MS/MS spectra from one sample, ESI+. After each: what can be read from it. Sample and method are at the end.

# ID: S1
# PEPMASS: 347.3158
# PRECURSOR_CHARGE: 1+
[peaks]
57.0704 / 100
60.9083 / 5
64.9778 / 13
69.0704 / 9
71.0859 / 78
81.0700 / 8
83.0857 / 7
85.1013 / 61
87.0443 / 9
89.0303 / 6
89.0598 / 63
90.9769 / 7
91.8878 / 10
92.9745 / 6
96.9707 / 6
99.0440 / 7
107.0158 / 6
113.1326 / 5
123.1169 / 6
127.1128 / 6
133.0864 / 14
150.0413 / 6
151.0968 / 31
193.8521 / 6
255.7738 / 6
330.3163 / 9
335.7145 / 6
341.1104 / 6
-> [M+H]+ of C20H42O4; a weak lead is 2-[2-(2-tetradecoxyethoxy)ethoxy]ethanol, CCCCCCCCCCCCCCOCCOCCOCCO or something close to it. Class: Organooxygen compounds. Estimated probability 0.67. Retention time: 6.3 min.
Chance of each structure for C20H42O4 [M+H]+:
  2-[2-(2-tetradecoxyethoxy)ethoxy]ethanol, CCCCCCCCCCCCCCOCCOCCOCCO (0.67)
  other (0.33)
Peaks:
  151.0968: C6H15O4+
  127.1128: C8H15O+
  123.1169: C9H15+
  113.1326: C8H17+
  99.0440: C5H7O2+
  87.0443: C4H7O2+
  85.1013: C6H13+
  83.0857: C6H11+
  81.0700: C6H9+
  71.0859: C5H11+
  69.0704: C5H9+
  57.0704: C4H9+

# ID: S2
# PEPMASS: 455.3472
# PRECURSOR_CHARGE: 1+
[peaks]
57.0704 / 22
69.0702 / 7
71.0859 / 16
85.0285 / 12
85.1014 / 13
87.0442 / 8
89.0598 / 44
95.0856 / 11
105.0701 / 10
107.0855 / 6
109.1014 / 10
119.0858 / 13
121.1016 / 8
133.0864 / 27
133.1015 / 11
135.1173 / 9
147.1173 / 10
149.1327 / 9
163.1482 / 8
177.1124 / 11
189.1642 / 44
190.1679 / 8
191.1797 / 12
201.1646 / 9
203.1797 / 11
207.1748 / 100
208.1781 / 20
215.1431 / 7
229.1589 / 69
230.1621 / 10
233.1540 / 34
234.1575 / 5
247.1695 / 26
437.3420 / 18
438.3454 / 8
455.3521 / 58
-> Candidate ion formulas, none certain: C25H47N2O5+ (score 0.37, explains 91%). Small ions: 163.1482 C12H19+, 149.1327 C11H17+, 147.1173 C11H15+, 135.1173 C10H15+, 133.1015 C10H13+, 133.0864 C6H13O3+, 121.1016 C9H13+, 119.0858 C9H11+, 109.1014 C8H13+, 107.0855 C8H11+, 105.0701 C8H9+, 95.0856 C7H11+, 89.0598 C4H9O2+, 87.0442 C4H7O2+, 85.1014 C6H13+, 85.0285 C4H5O2+, 71.0859 C5H11+, 69.0702 C5H9+, 57.0704 C4H9+. Retention time: 6.3 min.

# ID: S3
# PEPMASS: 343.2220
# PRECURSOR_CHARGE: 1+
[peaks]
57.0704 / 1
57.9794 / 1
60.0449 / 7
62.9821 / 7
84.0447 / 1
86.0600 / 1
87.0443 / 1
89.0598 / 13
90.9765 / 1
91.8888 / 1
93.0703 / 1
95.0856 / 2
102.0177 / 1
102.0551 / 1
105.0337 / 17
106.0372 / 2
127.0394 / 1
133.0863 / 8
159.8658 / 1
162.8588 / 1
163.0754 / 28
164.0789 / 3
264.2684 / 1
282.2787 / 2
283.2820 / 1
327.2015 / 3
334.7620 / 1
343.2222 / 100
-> Candidate ion formulas, none certain: C17H31N2O5+ (score 0.10, explains 76%). Small ions: 133.0863 C6H13O3+, 95.0856 C7H11+, 93.0703 C7H9+, 89.0598 C4H9O2+, 60.0449 C2H6NO+. Retention time: 6.3 min.

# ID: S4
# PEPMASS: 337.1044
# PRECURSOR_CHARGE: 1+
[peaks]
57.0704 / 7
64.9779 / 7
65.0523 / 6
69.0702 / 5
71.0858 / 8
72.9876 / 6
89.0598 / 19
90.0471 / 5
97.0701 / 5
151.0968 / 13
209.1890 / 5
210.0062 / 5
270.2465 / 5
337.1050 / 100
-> Ion formula probably C18H18NaO5+. This scan alone may not settle the call. Retention time: 6.3 min.

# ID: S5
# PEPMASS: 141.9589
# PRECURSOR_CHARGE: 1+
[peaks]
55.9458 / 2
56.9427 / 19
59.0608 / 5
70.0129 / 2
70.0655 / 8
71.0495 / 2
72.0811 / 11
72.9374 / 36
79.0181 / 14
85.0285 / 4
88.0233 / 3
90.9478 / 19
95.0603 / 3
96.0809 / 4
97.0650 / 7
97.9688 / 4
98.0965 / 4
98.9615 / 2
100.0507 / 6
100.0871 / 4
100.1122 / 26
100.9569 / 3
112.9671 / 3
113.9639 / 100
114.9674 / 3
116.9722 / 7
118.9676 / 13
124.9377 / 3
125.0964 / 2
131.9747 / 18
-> Likely inorganic or metal-containing ion. Estimated probability 0.80. Retention time: 6.3 min.

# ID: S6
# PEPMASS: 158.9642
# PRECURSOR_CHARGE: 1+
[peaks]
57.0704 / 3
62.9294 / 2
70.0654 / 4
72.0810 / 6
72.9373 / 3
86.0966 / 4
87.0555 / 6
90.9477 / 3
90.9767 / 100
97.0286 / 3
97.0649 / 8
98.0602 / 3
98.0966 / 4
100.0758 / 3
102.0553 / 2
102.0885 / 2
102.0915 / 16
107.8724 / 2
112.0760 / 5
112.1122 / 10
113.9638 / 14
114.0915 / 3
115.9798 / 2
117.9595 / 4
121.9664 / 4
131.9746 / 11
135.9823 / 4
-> Likely inorganic or metal-containing ion. This scan alone may not settle the call. Estimated probability 0.78. Retention time: 6.3 min.

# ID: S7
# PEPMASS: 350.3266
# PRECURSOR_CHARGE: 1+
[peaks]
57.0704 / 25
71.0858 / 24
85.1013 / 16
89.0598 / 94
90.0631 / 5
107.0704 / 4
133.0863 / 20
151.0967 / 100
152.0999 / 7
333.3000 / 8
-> [M+NH4]+ of C19H40O4; a weak lead is 2-[2-(2-tridecoxyethoxy)ethoxy]ethanol, CCCCCCCCCCCCCOCCOCCOCCO or something close to it. Class: Organooxygen compounds. Estimated probability 0.59. Retention time: 6.3 min.
Chance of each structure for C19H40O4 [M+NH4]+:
  2-[2-(2-tridecoxyethoxy)ethoxy]ethanol, CCCCCCCCCCCCCOCCOCCOCCO (0.59)
  2-[2-[2-(11-methyldodecoxy)ethoxy]ethoxy]ethanol, CC(C)CCCCCCCCCCOCCOCCOCCO (0.07)
  other (0.34)
Peaks:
  333.3000: C19H41O4+ (loss of NH3)
  151.0967: C6H15O4+
  107.0704: C4H11O3+
  85.1013: C6H13+
  71.0858: C5H11+
  57.0704: C4H9+

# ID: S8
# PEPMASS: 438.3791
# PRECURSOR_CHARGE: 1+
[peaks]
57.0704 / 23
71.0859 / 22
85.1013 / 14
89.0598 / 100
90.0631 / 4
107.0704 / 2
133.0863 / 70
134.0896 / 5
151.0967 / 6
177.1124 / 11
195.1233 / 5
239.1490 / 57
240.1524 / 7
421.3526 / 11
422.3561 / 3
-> C23H52NO6+; most likely C23H48O6 as [M+NH4]+. No structure assigned. Class: Organooxygen compounds. Estimated probability 0.89. Retention time: 6.4 min.
Chance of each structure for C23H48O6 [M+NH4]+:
  2-[2-[2-[2-(2-tridecoxyethoxy)ethoxy]ethoxy]ethoxy]ethanol, CCCCCCCCCCCCCOCCOCCOCCOCCOCCO (0.13)
  CCCCCCCCCCCC(C)OCCOCCOCCOCCOCCO (in silico) (0.08)
  CCCCCCCC(CCCCC)OCCOCCOCCOCCOCCO (0.03)
  other (0.76)
Peaks:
  421.3526: C23H49O6+ (loss of NH3)
  239.1490: C10H23O6+
  195.1233: C8H19O5+
  151.0967: C6H15O4+
  85.1013: C6H13+
  71.0859: C5H11+
  57.0704: C4H9+

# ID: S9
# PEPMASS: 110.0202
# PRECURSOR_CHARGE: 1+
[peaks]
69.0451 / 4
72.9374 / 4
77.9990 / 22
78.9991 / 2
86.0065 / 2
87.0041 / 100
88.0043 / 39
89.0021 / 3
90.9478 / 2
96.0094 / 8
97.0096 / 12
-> Likely magnesium adduct ion: MgC2H4N3O+. This scan alone may not settle the call. Estimated probability 0.89. Retention time: 6.4 min.

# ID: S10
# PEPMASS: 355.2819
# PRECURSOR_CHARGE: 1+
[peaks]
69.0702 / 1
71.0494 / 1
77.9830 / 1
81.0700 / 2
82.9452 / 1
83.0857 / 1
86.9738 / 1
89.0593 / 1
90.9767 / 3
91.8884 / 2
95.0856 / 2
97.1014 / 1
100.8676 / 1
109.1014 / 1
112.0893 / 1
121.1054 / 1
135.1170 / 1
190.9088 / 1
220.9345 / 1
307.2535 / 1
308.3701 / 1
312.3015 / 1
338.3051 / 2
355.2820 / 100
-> Ion formula C19H40NaO4+; adduct and structure open. This ion alone may not settle the call. Retention time: 6.4 min.

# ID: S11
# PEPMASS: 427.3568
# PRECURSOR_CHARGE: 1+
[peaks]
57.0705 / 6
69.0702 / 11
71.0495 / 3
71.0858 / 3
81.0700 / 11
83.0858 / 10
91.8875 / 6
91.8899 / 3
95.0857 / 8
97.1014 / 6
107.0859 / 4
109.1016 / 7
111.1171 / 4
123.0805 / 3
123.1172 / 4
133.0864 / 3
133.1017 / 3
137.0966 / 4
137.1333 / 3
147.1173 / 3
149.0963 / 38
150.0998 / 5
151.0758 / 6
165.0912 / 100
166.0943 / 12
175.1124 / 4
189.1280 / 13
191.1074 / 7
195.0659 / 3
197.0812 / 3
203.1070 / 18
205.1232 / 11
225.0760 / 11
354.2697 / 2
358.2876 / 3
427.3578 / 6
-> C29H47O2+; most likely C29H46O2 as [M+H]+. No structure assigned. Class: Prenol lipids. Estimated probability 0.81. Retention time: 6.4 min.
Chance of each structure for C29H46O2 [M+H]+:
  CC(C)=CCCC(C)=CCCC(C)CCCC1(C)CCc2c(C)c(O)c(C)c(C)c2O1 (0.49)
  other (0.51)
Peaks:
  427.3578: C29H47O2+ precursor
  205.1232: C13H17O2+
  203.1070: C13H15O2+
  191.1074: C12H15O2+
  189.1280: C13H17O+
  165.0912: C10H13O2+
  151.0758: C9H11O2+
  149.0963: C10H13O+
  123.1172: C9H15+
  111.1171: C8H15+
  109.1016: C8H13+
  97.1014: C7H13+
  95.0857: C7H11+
  83.0858: C6H11+
  81.0700: C6H9+
  69.0702: C5H9+
  57.0705: C4H9+

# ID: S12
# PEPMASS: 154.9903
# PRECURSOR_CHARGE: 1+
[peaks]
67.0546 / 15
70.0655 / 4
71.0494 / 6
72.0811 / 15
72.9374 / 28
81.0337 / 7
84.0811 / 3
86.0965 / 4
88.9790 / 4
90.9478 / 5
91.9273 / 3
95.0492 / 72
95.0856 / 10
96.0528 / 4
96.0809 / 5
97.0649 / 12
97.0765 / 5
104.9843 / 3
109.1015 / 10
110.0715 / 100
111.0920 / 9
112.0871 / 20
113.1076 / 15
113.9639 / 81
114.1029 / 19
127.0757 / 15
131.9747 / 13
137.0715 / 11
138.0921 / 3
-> Likely iron adduct ion: FeC4H7N2O+. This scan alone may not settle the call. Estimated probability 0.95. Retention time: 6.4 min.

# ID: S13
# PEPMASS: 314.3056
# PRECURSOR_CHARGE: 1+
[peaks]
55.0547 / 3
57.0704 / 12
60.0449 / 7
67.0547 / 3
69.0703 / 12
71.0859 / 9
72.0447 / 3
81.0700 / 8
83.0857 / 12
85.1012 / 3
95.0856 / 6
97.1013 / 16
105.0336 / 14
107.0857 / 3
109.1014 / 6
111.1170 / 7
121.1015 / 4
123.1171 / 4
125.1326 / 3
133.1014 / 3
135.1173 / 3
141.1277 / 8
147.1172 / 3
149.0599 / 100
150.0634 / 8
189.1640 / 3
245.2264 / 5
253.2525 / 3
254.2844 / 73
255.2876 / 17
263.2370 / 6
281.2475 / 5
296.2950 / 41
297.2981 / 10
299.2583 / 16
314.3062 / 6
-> C19H40NO2+; most likely C19H39NO2 as [M+H]+. No structure assigned. Estimated probability 0.90. Retention time: 6.4 min.
Chance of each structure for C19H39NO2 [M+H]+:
  CCCCCCCCCCCCCCC(O)C(C)NC(C)=O (in silico) (0.07)
  CCCCCCCCCCCCCCCC(O)CNC(C)=O (in silico) (0.03)
  other (0.90)
Peaks:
  314.3062: C19H40NO2+ precursor
  296.2950: C19H38NO+ (loss of H2O)
  254.2844: C17H36N+ (loss of C2H4O2)
  141.1277: C9H17O+
  123.1171: C9H15+
  111.1170: C8H15+
  109.1014: C8H13+
  97.1013: C7H13+
  95.0856: C7H11+
  83.0857: C6H11+
  81.0700: C6H9+
  71.0859: C5H11+
  69.0703: C5H9+
  60.0449: C2H6NO+
  57.0704: C4H9+

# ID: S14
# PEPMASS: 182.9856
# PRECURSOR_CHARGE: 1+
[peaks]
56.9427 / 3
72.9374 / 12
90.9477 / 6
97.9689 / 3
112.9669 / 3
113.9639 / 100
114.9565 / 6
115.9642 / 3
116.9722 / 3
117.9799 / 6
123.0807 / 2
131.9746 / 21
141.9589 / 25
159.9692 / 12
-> Likely inorganic or metal-containing ion. Estimated probability 0.80. Retention time: 6.5 min.

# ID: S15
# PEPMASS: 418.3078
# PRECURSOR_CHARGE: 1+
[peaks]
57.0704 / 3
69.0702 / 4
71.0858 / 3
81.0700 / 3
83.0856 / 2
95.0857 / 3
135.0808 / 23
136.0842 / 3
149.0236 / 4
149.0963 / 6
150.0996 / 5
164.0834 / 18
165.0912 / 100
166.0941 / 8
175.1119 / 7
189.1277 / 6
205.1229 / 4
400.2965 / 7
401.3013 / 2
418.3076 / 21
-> Ion formula probably C24H45KNO2+. This ion alone may not settle the call. Estimated probability 0.60. Retention time: 6.5 min.
Peaks:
  418.3076: C24H45KNO2+ precursor
  189.1277: C13H17O+
  175.1119: C12H15O+
  165.0912: C10H13O2+
  164.0834: C8H15KN+
  149.0963: C10H13O+
  135.0808: C9H11O+

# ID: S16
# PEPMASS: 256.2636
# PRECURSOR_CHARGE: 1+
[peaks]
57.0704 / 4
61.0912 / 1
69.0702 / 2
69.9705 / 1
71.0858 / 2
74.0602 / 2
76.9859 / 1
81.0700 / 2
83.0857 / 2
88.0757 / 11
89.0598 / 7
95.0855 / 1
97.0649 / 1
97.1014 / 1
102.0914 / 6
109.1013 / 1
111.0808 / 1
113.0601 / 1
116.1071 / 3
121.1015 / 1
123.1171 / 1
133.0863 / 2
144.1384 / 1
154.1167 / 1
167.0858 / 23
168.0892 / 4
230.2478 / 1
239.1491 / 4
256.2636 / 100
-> Ion formula C16H34NO+; adduct and structure open. Retention time: 6.5 min.

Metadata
Organism: Homo sapiens
MS platform: Q Exactive
Study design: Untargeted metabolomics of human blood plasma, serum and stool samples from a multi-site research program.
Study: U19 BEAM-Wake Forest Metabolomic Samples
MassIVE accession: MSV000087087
